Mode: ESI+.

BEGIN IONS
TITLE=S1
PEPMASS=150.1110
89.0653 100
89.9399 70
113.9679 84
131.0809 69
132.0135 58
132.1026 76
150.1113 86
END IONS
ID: Best ion formula, uncertain: C6H16NO3+. Another ion of the same compound would help confirm this. Elutes at 52 s.

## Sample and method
Organism or sample type: Homo sapiens
Instrument: maXis
Material: skin swab, Face
Clinical group: healthy
Treatment: personal products resumed
Time: week 9
Method: C18 positive ESI, maXis Q-TOF
Project: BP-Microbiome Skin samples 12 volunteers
